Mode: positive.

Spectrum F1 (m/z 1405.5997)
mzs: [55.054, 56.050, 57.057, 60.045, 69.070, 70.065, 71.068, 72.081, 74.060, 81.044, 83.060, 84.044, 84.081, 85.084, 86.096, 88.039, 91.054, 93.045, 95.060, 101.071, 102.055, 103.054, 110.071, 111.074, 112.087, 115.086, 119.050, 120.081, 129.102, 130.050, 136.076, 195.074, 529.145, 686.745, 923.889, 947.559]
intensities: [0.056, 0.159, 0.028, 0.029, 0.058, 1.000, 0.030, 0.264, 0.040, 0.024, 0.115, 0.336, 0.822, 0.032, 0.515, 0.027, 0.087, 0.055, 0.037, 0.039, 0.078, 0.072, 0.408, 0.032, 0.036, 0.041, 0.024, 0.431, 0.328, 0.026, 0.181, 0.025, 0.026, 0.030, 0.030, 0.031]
By mass alone: 136.076 C8H10NO+, 129.102 C6H13N2O+, 120.081 C8H10N+, 110.071 C5H8N3+, 103.054 C8H7+, 102.055 C4H8NO2+, 93.045 C5H5N2+, 91.054 C7H7+, 86.096 C5H12N+, 84.081 C5H10N+, 84.044 C4H6NO+, 83.060 C4H7N2+, 72.081 C4H10N+, 70.065 C4H8N+, 69.070 C5H9+, 56.050 C3H6N+, 55.054 C4H7+. Often a marker: 136.076 (tyrosine immonium), 120.081 (phenylalanine immonium), 110.071 (histidine immonium); isomers are possible. tR 4.9 min.

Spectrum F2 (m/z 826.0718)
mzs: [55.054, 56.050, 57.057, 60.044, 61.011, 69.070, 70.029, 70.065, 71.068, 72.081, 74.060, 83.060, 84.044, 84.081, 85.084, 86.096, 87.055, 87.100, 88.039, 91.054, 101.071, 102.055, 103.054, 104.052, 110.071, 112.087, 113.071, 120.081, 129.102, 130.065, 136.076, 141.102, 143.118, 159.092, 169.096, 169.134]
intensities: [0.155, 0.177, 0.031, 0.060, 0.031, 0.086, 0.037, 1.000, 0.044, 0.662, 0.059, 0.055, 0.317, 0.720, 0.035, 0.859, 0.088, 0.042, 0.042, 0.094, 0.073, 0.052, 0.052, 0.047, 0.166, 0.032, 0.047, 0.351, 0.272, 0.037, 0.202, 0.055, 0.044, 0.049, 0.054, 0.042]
By mass alone: 141.102 C7H13N2O+, 136.076 C8H10NO+, 129.102 C6H13N2O+, 120.081 C8H10N+, 110.071 C5H8N3+, 103.054 C8H7+, 102.055 C4H8NO2+, 101.071 C4H9N2O+, 91.054 C7H7+, 87.055 C3H7N2O+, 86.096 C5H12N+, 84.081 C5H10N+, 84.044 C4H6NO+, 83.060 C4H7N2+, 74.060 C3H8NO+, 72.081 C4H10N+, 70.065 C4H8N+, 69.070 C5H9+, 60.044 C2H6NO+, 56.050 C3H6N+, 55.054 C4H7+. Often a marker: 136.076 (tyrosine immonium), 120.081 (phenylalanine immonium), 110.071 (histidine immonium); isomers are possible. tR 4.9 min.

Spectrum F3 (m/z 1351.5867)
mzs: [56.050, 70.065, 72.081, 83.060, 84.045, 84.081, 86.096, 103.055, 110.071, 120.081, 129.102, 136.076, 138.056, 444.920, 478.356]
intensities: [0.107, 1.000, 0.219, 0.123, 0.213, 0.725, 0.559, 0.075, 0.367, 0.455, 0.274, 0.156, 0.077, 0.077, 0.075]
By mass alone: 136.076 C8H10NO+, 129.102 C6H13N2O+, 120.081 C8H10N+, 110.071 C5H8N3+, 103.055 C8H7+, 86.096 C5H12N+, 84.081 C5H10N+, 84.045 C4H6NO+, 83.060 C4H7N2+, 72.081 C4H10N+, 70.065 C4H8N+, 56.050 C3H6N+. Often a marker: 136.076 (tyrosine immonium), 120.081 (phenylalanine immonium), 110.071 (histidine immonium); isomers are possible. tR 4.9 min.

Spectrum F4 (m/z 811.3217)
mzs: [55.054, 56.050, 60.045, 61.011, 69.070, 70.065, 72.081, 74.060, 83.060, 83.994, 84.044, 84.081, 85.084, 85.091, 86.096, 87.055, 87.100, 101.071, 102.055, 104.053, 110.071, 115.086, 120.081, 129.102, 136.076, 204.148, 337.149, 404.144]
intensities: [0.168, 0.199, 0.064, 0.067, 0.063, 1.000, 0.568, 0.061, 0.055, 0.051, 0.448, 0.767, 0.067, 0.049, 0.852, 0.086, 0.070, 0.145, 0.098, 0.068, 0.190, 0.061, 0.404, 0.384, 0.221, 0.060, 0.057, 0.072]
By mass alone: 136.076 C8H10NO+, 129.102 C6H13N2O+, 120.081 C8H10N+, 115.086 C5H11N2O+, 110.071 C5H8N3+, 102.055 C4H8NO2+, 101.071 C4H9N2O+, 87.055 C3H7N2O+, 86.096 C5H12N+, 84.081 C5H10N+, 84.044 C4H6NO+, 83.060 C4H7N2+, 74.060 C3H8NO+, 72.081 C4H10N+, 70.065 C4H8N+, 69.070 C5H9+, 60.045 C2H6NO+, 56.050 C3H6N+, 55.054 C4H7+. Often a marker: 136.076 (tyrosine immonium), 120.081 (phenylalanine immonium), 110.071 (histidine immonium); isomers are possible. tR 5.0 min.

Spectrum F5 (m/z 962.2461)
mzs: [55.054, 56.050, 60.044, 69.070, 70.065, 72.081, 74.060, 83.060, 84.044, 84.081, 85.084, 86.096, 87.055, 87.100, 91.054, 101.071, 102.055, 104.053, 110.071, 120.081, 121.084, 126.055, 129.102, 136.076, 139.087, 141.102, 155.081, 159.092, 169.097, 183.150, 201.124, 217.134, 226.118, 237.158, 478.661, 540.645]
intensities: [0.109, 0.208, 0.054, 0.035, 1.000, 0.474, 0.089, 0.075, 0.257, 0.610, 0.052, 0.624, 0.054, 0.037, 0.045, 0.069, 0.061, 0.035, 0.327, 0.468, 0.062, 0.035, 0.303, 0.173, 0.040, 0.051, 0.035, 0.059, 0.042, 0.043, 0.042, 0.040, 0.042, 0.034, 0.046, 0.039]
By mass alone: 159.092 C10H11N2+, 141.102 C7H13N2O+, 136.076 C8H10NO+, 129.102 C6H13N2O+, 120.081 C8H10N+, 110.071 C5H8N3+, 102.055 C4H8NO2+, 101.071 C4H9N2O+, 87.055 C3H7N2O+, 86.096 C5H12N+, 84.081 C5H10N+, 84.044 C4H6NO+, 83.060 C4H7N2+, 74.060 C3H8NO+, 72.081 C4H10N+, 70.065 C4H8N+, 60.044 C2H6NO+, 56.050 C3H6N+, 55.054 C4H7+. Often a marker: 136.076 (tyrosine immonium), 120.081 (phenylalanine immonium), 110.071 (histidine immonium); isomers are possible. tR 5.0 min.

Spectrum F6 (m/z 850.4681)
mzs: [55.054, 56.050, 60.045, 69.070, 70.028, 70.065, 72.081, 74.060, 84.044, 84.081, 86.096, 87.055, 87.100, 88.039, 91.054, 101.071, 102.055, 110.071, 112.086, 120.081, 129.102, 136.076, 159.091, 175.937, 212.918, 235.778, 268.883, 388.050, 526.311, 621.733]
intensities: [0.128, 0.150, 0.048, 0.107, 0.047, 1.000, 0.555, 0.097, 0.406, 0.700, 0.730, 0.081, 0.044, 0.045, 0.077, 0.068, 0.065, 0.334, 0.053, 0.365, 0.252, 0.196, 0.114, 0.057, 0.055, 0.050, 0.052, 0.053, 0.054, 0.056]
By mass alone: 159.091 C10H11N2+, 136.076 C8H10NO+, 129.102 C6H13N2O+, 120.081 C8H10N+, 112.086 C5H10N3+, 110.071 C5H8N3+, 102.055 C4H8NO2+, 101.071 C4H9N2O+, 91.054 C7H7+, 87.055 C3H7N2O+, 86.096 C5H12N+, 84.081 C5H10N+, 84.044 C4H6NO+, 74.060 C3H8NO+, 72.081 C4H10N+, 70.065 C4H8N+, 69.070 C5H9+, 56.050 C3H6N+, 55.054 C4H7+. Often a marker: 136.076 (tyrosine immonium), 120.081 (phenylalanine immonium), 110.071 (histidine immonium); isomers are possible. tR 5.0 min.

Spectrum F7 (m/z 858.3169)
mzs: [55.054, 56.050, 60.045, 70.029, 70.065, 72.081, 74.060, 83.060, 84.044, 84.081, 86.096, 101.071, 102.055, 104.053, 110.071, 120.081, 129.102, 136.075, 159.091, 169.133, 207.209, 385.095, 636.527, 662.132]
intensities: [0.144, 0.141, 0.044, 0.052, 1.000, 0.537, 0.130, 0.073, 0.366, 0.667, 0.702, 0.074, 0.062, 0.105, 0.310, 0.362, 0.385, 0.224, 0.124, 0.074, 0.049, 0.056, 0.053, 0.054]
By mass alone: 169.133 C9H17N2O+, 159.091 C10H11N2+, 136.075 C8H10NO+, 129.102 C6H13N2O+, 120.081 C8H10N+, 110.071 C5H8N3+, 102.055 C4H8NO2+, 101.071 C4H9N2O+, 86.096 C5H12N+, 84.081 C5H10N+, 84.044 C4H6NO+, 83.060 C4H7N2+, 74.060 C3H8NO+, 72.081 C4H10N+, 70.065 C4H8N+, 70.029 C3H4NO+, 56.050 C3H6N+, 55.054 C4H7+. Often a marker: 136.075 (tyrosine immonium), 120.081 (phenylalanine immonium), 110.071 (histidine immonium); isomers are possible. tR 5.0 min.

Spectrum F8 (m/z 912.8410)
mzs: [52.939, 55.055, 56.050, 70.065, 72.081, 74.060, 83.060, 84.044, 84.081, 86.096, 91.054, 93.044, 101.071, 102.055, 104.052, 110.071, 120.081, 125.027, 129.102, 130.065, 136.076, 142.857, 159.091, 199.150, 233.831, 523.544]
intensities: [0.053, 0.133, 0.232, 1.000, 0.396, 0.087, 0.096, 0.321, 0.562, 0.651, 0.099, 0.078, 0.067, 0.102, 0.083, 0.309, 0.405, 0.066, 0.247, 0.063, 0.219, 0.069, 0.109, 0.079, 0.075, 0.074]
By mass alone: 159.091 C10H11N2+, 136.076 C8H10NO+, 130.065 C9H8N+, 129.102 C6H13N2O+, 120.081 C8H10N+, 110.071 C5H8N3+, 102.055 C4H8NO2+, 101.071 C4H9N2O+, 93.044 C5H5N2+, 91.054 C7H7+, 86.096 C5H12N+, 84.081 C5H10N+, 84.044 C4H6NO+, 83.060 C4H7N2+, 74.060 C3H8NO+, 72.081 C4H10N+, 70.065 C4H8N+, 56.050 C3H6N+, 55.055 C4H7+. Often a marker: 136.076 (tyrosine immonium), 120.081 (phenylalanine immonium), 110.071 (histidine immonium); isomers are possible. tR 5.1 min.

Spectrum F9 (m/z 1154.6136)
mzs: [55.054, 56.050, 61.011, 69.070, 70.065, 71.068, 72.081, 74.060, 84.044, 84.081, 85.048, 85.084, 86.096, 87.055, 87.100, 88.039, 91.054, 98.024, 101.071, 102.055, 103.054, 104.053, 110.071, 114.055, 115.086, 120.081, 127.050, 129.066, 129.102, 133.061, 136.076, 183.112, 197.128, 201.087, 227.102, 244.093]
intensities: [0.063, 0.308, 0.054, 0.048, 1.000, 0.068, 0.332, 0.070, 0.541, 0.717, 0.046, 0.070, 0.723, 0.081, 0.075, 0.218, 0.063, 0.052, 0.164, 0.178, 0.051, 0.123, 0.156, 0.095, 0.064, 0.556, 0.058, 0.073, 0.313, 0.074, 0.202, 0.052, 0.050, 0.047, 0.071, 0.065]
By mass alone: 136.076 C8H10NO+, 129.102 C6H13N2O+, 127.050 C5H7N2O2+, 120.081 C8H10N+, 115.086 C5H11N2O+, 114.055 C5H8NO2+, 110.071 C5H8N3+, 103.054 C8H7+, 102.055 C4H8NO2+, 101.071 C4H9N2O+, 98.024 C4H4NO2+, 91.054 C7H7+, 88.039 C3H6NO2+, 87.055 C3H7N2O+, 86.096 C5H12N+, 84.081 C5H10N+, 84.044 C4H6NO+, 74.060 C3H8NO+, 72.081 C4H10N+, 70.065 C4H8N+, 56.050 C3H6N+, 55.054 C4H7+. Often a marker: 136.076 (tyrosine immonium), 120.081 (phenylalanine immonium), 110.071 (histidine immonium); isomers are possible. tR 5.2 min.

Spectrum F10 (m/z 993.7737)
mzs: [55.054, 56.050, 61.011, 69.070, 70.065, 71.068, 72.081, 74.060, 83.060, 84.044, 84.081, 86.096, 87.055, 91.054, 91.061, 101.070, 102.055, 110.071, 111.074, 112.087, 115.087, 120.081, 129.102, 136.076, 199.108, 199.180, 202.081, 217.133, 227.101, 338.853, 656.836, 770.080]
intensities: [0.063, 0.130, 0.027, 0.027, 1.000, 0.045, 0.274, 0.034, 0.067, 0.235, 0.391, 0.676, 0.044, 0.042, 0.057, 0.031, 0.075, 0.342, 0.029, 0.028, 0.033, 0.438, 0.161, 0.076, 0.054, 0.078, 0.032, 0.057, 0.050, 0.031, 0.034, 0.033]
By mass alone: 136.076 C8H10NO+, 129.102 C6H13N2O+, 120.081 C8H10N+, 110.071 C5H8N3+, 102.055 C4H8NO2+, 86.096 C5H12N+, 84.081 C5H10N+, 84.044 C4H6NO+, 83.060 C4H7N2+, 72.081 C4H10N+, 70.065 C4H8N+, 56.050 C3H6N+, 55.054 C4H7+. Often a marker: 120.081 (phenylalanine immonium), 110.071 (histidine immonium), 86.096 (leucine or isoleucine immonium); isomers are possible. tR 5.2 min.

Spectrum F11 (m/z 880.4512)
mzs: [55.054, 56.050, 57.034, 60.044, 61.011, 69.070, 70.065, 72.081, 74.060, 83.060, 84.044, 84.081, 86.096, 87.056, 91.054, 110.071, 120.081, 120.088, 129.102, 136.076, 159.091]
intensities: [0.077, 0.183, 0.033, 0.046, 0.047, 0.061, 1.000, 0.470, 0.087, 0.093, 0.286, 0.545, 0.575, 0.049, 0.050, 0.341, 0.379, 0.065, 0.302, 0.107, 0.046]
By mass alone: 136.076 C8H10NO+, 129.102 C6H13N2O+, 120.081 C8H10N+, 110.071 C5H8N3+, 86.096 C5H12N+, 84.081 C5H10N+, 84.044 C4H6NO+, 83.060 C4H7N2+, 74.060 C3H8NO+, 72.081 C4H10N+, 70.065 C4H8N+, 69.070 C5H9+, 56.050 C3H6N+, 55.054 C4H7+. Often a marker: 120.081 (phenylalanine immonium), 110.071 (histidine immonium), 86.096 (leucine or isoleucine immonium); isomers are possible. tR 5.2 min.

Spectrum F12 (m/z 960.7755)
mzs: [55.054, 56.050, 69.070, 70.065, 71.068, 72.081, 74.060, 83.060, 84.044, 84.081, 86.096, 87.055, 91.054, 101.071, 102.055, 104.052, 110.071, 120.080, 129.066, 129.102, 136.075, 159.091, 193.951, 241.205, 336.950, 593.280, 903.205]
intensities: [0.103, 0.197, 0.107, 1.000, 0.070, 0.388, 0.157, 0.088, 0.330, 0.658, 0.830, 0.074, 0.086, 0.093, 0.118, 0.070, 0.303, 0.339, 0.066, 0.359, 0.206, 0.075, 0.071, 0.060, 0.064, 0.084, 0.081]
By mass alone: 159.091 C10H11N2+, 136.075 C8H10NO+, 129.102 C6H13N2O+, 129.066 C5H9N2O2+, 120.080 C8H10N+, 110.071 C5H8N3+, 102.055 C4H8NO2+, 101.071 C4H9N2O+, 91.054 C7H7+, 87.055 C3H7N2O+, 86.096 C5H12N+, 84.081 C5H10N+, 84.044 C4H6NO+, 83.060 C4H7N2+, 74.060 C3H8NO+, 72.081 C4H10N+, 70.065 C4H8N+, 69.070 C5H9+, 56.050 C3H6N+, 55.054 C4H7+. Often a marker: 136.075 (tyrosine immonium), 120.080 (phenylalanine immonium), 110.071 (histidine immonium); isomers are possible. tR 5.2 min.

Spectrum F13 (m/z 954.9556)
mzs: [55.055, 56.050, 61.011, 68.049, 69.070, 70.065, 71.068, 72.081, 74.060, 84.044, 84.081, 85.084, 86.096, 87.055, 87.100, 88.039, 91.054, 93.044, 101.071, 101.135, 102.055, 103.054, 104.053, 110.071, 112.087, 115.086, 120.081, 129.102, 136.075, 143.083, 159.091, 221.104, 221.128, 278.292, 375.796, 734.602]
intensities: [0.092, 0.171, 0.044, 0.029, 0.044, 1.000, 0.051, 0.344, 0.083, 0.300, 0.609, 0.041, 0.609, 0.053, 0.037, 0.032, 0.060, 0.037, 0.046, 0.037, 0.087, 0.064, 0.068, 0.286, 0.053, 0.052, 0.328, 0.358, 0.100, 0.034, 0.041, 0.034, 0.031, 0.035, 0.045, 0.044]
By mass alone: 136.075 C8H10NO+, 129.102 C6H13N2O+, 120.081 C8H10N+, 115.086 C5H11N2O+, 112.087 C5H10N3+, 110.071 C5H8N3+, 103.054 C8H7+, 102.055 C4H8NO2+, 91.054 C7H7+, 87.055 C3H7N2O+, 86.096 C5H12N+, 84.081 C5H10N+, 84.044 C4H6NO+, 74.060 C3H8NO+, 72.081 C4H10N+, 70.065 C4H8N+, 56.050 C3H6N+, 55.055 C4H7+. Often a marker: 120.081 (phenylalanine immonium), 110.071 (histidine immonium), 86.096 (leucine or isoleucine immonium); isomers are possible. tR 5.3 min.

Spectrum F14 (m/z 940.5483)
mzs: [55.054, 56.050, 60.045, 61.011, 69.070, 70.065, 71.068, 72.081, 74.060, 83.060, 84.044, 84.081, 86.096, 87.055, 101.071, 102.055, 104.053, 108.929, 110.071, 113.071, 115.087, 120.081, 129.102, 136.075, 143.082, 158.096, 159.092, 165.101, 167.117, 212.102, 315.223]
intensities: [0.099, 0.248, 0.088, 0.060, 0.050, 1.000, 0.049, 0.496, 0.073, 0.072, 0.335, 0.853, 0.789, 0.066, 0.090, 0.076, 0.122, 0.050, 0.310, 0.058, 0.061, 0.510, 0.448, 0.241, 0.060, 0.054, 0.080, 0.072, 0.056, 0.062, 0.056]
By mass alone: 159.092 C10H11N2+, 158.096 C11H12N+, 143.082 C6H11N2O2+, 136.075 C8H10NO+, 129.102 C6H13N2O+, 120.081 C8H10N+, 115.087 C5H11N2O+, 113.071 C5H9N2O+, 110.071 C5H8N3+, 102.055 C4H8NO2+, 101.071 C4H9N2O+, 87.055 C3H7N2O+, 86.096 C5H12N+, 84.081 C5H10N+, 84.044 C4H6NO+, 83.060 C4H7N2+, 74.060 C3H8NO+, 72.081 C4H10N+, 70.065 C4H8N+, 60.045 C2H6NO+, 56.050 C3H6N+, 55.054 C4H7+. Often a marker: 136.075 (tyrosine immonium), 120.081 (phenylalanine immonium), 110.071 (histidine immonium); isomers are possible. tR 5.3 min.

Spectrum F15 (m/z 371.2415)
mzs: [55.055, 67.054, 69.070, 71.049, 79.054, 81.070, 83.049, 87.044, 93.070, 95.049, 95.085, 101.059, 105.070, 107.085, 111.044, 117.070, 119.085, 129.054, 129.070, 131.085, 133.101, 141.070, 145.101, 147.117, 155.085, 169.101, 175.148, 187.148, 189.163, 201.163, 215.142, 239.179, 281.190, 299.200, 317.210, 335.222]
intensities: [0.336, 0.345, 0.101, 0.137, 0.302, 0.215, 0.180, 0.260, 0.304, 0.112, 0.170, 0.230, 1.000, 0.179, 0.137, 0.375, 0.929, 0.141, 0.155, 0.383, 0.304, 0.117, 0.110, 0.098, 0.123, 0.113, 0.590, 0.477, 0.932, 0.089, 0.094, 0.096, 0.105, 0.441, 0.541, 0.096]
Best ion formula, uncertain: C20H35O6+. Another ion of the same compound would help confirm this. Estimated probability 0.74. tR 5.3 min.
Annotated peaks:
  55.055: C4H7+
  67.054: C5H7+
  69.070: C5H9+
  71.049: C4H7O+
  79.054: C6H7+
  81.070: C6H9+
  83.049: C5H7O+
  87.044: C4H7O2+
  93.070: C7H9+
  95.049: C6H7O+
  95.085: C7H11+
  101.059: C5H9O2+
  105.070: C8H9+
  107.085: C8H11+
  111.044: C6H7O2+
  117.070: C9H9+
  119.085: C9H11+
  129.054: C6H9O3+
  129.070: C10H9+
  131.085: C10H11+
  133.101: C10H13+
  141.070: C11H9+
  145.101: C11H13+
  147.117: C11H15+
  155.085: C12H11+
  169.101: C13H13+
  175.148: C13H19+
  187.148: C14H19+
  189.163: C14H21+
  201.163: C15H21+
  239.179: C18H23+
  281.190: C20H25O+
  299.200: C20H27O2+
  317.210: C20H29O3+
  335.222: C20H31O4+

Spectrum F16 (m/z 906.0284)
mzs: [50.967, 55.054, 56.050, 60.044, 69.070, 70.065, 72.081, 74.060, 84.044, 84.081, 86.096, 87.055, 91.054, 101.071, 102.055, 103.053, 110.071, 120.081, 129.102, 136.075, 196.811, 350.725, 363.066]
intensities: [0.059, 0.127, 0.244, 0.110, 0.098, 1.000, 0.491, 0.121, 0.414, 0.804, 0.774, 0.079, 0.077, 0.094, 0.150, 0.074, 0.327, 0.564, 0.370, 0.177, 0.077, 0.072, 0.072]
By mass alone: 136.075 C8H10NO+, 120.081 C8H10N+, 110.071 C5H8N3+, 102.055 C4H8NO2+, 101.071 C4H9N2O+, 91.054 C7H7+, 87.055 C3H7N2O+, 86.096 C5H12N+, 84.081 C5H10N+, 84.044 C4H6NO+, 74.060 C3H8NO+, 72.081 C4H10N+, 70.065 C4H8N+, 69.070 C5H9+, 60.044 C2H6NO+, 56.050 C3H6N+, 55.054 C4H7+. Often a marker: 136.075 (tyrosine immonium), 120.081 (phenylalanine immonium), 110.071 (histidine immonium); isomers are possible. tR 5.3 min.

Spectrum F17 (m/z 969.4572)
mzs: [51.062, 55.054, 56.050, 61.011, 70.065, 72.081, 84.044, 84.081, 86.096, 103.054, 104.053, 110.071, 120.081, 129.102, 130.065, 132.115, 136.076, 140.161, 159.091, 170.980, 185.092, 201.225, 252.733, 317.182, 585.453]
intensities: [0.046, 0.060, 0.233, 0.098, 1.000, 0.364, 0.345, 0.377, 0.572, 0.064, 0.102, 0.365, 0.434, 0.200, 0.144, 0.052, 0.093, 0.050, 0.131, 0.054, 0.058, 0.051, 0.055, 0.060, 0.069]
By mass alone: 159.091 C10H11N2+, 136.076 C8H10NO+, 130.065 C9H8N+, 129.102 C6H13N2O+, 120.081 C8H10N+, 110.071 C5H8N3+, 103.054 C8H7+, 86.096 C5H12N+, 84.081 C5H10N+, 84.044 C4H6NO+, 72.081 C4H10N+, 70.065 C4H8N+, 56.050 C3H6N+, 55.054 C4H7+. Often a marker: 120.081 (phenylalanine immonium), 110.071 (histidine immonium), 86.096 (leucine or isoleucine immonium); isomers are possible. tR 5.6 min.

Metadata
Source: Mus musculus
Mass spectrometer: Q Exactive
Material: jejunum
Extract: 70% methanol
Genotype: wild type
Data set: BAAT knockout mouse metabolome
